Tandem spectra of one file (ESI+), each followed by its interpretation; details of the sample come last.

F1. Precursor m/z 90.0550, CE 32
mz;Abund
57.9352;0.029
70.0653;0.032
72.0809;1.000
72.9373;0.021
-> Tentative composition C3H8NO2+. Much of the strong signal is not assigned to this ion. The spectrum may be mixed. Retention 9.5 min.

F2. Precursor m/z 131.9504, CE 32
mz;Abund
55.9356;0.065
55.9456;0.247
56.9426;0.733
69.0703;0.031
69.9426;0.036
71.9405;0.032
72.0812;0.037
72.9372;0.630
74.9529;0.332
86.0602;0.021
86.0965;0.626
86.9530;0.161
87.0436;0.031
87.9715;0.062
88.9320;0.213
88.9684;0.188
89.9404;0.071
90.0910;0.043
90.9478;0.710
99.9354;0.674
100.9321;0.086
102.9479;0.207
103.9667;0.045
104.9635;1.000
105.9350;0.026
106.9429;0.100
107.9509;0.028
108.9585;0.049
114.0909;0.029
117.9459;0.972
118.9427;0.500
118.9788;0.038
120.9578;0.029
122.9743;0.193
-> Reads as inorganic or metal-containing ion. The spectrum may be mixed. Retention 9.5 min.

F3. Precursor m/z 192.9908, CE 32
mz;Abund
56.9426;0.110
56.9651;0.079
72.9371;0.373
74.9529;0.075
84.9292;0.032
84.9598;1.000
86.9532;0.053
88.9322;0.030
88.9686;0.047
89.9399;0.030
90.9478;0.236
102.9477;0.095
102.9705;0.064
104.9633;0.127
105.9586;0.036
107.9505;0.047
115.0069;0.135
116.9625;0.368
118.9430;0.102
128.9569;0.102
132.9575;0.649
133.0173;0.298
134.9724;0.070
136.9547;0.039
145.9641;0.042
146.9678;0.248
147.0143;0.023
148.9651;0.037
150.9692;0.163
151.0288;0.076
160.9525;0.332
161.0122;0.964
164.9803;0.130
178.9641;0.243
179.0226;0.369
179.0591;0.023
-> Reads as inorganic or metal-containing ion. The spectrum may be mixed. Retention 9.5 min.

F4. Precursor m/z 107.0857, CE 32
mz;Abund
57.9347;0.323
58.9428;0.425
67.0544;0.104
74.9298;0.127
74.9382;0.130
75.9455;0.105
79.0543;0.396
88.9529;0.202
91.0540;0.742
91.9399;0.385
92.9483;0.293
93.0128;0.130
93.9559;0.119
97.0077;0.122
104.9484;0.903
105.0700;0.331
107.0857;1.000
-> Ion formula C8H11+; adduct and structure open. The spectrum may be mixed. Retention 9.6 min.

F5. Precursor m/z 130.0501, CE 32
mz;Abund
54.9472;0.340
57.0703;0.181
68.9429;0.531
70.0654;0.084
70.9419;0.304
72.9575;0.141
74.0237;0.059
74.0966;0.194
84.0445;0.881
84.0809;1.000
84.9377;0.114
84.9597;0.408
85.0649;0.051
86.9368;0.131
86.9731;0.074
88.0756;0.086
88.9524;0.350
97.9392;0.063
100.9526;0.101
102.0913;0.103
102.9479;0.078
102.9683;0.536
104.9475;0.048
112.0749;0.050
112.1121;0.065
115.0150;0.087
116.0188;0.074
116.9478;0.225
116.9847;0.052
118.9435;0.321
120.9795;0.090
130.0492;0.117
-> Ion C5H8NO3+, likely [M+H]+ of C5H7NO3; structure open. Much of the strong signal is not assigned to this ion. The spectrum may be mixed. Retention 9.6 min.

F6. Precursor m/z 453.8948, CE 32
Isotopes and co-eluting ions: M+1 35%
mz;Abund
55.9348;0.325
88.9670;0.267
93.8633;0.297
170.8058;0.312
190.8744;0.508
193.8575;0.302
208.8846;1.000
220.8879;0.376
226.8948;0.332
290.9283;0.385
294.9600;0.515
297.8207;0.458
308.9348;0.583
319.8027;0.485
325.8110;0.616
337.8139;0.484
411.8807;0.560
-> Reads as inorganic or metal-containing ion. Retention 9.6 min.

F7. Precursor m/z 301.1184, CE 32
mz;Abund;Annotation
84.9590;0.030;
175.0434;0.030;
193.0540;0.033;
212.0995;0.059;
213.1024;0.048;C13H13N2O+ (loss of C3H4O3)
226.0750;0.050;
227.1194;0.162;
240.0905;0.075;
241.0976;0.304;C14H13N2O2+ (loss of C2H4O2)
254.8453;0.079;
255.1127;1.000;C15H15N2O2+ (loss of CH2O2)
272.8536;0.108;
283.0413;0.029;
283.1078;0.503;C16H15N2O3+ (loss of H2O)
286.9303;0.047;
287.8523;0.037;
-> Ion C16H17N2O4+, likely [M+H]+ of C16H16N2O4; structure open. The spectrum may be mixed. Retention 9.6 min.
Candidates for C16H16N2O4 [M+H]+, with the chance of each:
C=CC1=C(C)C(=CC2=C(C)C(=CCC(=O)O)C(=O)N2)NC1=O (in silico), p=5%
C=CC1=C(C)C(=O)NC1=CC1=C(C)C(=CCC(=O)O)C(=O)N1 (in silico), p=5%
none of these, p=90%

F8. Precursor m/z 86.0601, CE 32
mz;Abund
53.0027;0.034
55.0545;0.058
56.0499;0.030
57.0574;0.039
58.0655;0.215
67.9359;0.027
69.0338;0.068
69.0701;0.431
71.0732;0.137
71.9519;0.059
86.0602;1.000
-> Ion formula C4H8NO+; adduct and structure open. Possibly formed in the source. The spectrum may be mixed. Retention 9.6 min.

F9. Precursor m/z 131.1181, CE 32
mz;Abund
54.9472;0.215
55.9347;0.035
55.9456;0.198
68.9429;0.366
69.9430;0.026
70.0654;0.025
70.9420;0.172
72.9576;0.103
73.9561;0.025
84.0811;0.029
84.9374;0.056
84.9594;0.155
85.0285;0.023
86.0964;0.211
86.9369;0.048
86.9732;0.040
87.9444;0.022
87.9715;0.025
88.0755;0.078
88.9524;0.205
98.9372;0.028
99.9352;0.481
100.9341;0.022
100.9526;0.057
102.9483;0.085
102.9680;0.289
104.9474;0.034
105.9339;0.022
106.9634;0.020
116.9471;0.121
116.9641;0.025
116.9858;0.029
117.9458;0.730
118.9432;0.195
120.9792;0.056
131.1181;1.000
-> Reads as inorganic or metal-containing ion. The spectrum may be mixed. Retention 9.6 min.

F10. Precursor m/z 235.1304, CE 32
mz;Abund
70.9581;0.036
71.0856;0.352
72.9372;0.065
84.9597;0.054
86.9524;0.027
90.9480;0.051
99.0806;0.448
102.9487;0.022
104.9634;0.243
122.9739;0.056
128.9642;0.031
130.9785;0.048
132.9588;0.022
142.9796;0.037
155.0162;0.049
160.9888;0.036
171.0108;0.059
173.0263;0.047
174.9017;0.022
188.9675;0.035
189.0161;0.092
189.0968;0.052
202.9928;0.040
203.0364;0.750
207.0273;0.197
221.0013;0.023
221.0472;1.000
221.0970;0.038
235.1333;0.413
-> Ion formula C12H20NaO3+; adduct and structure open. This ion alone may not settle the call. Much of the strong signal is not assigned to this ion. The spectrum may be mixed. Retention 9.7 min.

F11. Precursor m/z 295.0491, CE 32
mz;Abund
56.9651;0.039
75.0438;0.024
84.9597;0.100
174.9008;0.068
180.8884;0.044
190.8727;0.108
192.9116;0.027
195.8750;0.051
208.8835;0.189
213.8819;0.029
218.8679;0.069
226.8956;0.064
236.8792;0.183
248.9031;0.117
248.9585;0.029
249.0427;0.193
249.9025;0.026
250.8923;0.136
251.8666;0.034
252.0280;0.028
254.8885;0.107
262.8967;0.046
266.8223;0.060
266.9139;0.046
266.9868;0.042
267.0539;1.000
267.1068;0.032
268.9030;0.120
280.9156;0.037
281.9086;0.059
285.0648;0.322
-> Reads as inorganic or metal-containing ion. The spectrum may be mixed. Retention 9.7 min.

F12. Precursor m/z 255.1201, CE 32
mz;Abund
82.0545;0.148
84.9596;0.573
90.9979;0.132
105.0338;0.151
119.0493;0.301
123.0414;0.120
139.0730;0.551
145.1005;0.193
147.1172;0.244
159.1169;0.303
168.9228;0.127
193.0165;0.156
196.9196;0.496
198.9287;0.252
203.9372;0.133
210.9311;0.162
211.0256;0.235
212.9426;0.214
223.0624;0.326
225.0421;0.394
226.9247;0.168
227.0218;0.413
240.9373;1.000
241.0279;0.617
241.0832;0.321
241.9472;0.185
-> No confident match or formula. The spectrum may be mixed. Retention 9.7 min.

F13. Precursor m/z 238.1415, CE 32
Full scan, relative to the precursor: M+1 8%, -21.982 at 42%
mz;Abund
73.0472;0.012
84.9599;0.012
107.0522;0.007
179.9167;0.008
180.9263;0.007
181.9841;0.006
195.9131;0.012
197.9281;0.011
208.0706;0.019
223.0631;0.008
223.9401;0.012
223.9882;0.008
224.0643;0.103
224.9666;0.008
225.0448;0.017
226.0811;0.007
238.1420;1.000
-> Ion formula C11H21NNaO3+; adduct and structure open. This ion alone may not settle the call. Retention 9.8 min.

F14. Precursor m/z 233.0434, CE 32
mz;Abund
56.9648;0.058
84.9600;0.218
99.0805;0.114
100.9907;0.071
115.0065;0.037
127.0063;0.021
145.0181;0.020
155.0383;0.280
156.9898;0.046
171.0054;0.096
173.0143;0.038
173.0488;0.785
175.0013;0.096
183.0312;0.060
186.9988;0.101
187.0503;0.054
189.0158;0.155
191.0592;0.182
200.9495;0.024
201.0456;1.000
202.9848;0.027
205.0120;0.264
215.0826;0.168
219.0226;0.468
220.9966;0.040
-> Not annotated. The spectrum may be mixed. Retention 9.8 min.

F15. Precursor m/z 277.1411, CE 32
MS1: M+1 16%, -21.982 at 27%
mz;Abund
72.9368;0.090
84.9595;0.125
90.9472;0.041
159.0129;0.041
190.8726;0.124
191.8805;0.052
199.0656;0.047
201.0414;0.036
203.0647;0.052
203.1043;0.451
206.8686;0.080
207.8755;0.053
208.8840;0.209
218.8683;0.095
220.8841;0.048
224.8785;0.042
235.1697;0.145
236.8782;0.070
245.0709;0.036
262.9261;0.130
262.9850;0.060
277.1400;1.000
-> Reads as inorganic or metal-containing ion. This scan alone may not settle the call. Retention 9.8 min.

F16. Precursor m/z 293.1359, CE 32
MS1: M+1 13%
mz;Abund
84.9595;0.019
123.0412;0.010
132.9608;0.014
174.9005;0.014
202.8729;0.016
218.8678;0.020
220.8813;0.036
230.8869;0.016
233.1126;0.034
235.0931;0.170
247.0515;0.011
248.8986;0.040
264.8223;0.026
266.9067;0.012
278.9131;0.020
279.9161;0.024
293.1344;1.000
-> Reads as inorganic or metal-containing ion. This scan alone may not settle the call. Retention 9.9 min.

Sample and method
Species: Homo sapiens
Instrument: Thermo Q Exactive HF-X Orbitrap
Material: NIST SRM 1950 blood plasma
Run type: standard
Sample: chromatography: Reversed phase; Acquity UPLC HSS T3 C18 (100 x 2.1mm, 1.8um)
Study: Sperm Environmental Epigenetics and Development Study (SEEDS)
